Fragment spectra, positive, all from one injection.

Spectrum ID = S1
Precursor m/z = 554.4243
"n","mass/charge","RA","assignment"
"1","554.4240","366","C28H60NO9+ (precursor)"
"2","538.3999","55",""
"3","537.3964","156","C28H57O9+ loss of NH3"
"4","341.1779","135","C14H29O9+"
"5","329.3075","71",""
"6","285.2768","162","C18H37O2+"
"7","235.1172","117","C10H19O6+"
"8","191.0891","77",""
"9","177.1124","53","C8H17O4+"
"10","147.0667","55",""
"11","133.0855","117","C6H13O3+"
"12","103.0754","67","C5H11O2+"
"13","103.0381","999","C4H7O3+"
"14","89.0590","285","C4H9O2+"
"15","87.0432","174","C4H7O2+"
"16","85.1009","109","C6H13+"
"17","71.0856","88","C5H11+"
"18","57.0698","54","C4H9+"
Result: [M+NH4]+ of C28H56O9; probably CCCCCCCCCCCCCCOCCOCCOCCOCCOCCOCCOCC(=O)O or a near isomer. Likely class: Carboxylic acids and derivatives. Estimated probability 0.71. tR 11.1 min.
Candidates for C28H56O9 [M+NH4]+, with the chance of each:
  CCCCCCCCCCCCCCOCCOCCOCCOCCOCCOCCOCC(=O)O (71%)
  something else (29%)

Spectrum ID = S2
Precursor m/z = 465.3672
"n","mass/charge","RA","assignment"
"1","341.2897","108",""
"2","340.2831","509","C20H38NO3+ loss of C7H11NO"
"3","228.1586","198","C12H22NO3+"
"4","225.1957","296","C13H25N2O+"
"5","211.1523","115",""
"6","210.1480","999","C12H20NO2+"
"7","182.1539","388","C11H20NO+"
"8","128.0701","431","C6H10NO2+"
"9","111.0445","149","C6H7O2+"
"10","100.0749","268","C5H10NO+"
"11","89.0597","94",""
"12","83.0490","50","C5H7O+"
"13","82.0656","77","C5H8N+"
Result: Ion formula probably C27H49N2O4+. Estimated probability 0.55. tR 11.1 min.
Candidates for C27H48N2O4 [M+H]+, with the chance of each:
  CCCCC1CC(NC(=O)C2(CC(CCC)C(=O)OC(C)(C)C)CCCC2)CCC1C(N)=O (13%)
  something else (87%)

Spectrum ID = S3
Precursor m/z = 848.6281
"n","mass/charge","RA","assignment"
"1","848.6287","278","C42H90NO15+ (precursor)"
"2","177.1115","259","C8H17O4+"
"3","133.0853","870","C6H13O3+"
"4","117.0908","105","C6H13O2+"
"5","99.1158","40","C7H15+"
"6","89.0592","999","C4H9O2+"
"7","87.0439","82","C4H7O2+"
"8","85.1009","82","C6H13+"
Result: Ion C42H90NO15+, likely [M+NH4]+ of C42H86O15; structure open. Likely class: Organooxygen compounds. Estimated probability 0.78. tR 11.1 min.
Candidates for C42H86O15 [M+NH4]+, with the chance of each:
  CCCCCCCCCCCCCCOCCOCCOCCOCCOCCOCCOCCOCCOCCOCCOCCOCCOCCOCCO (47%)
  something else (53%)

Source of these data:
Species: Streptomyces sp. BRA-346
Mass spectrometer: ESI-qQTOF Impact II
This injection: treatment: procaine; medium: A1 medium; dose: 100 uM
Study: Streptomyces sp. BRA-346 ChemicalElicitation
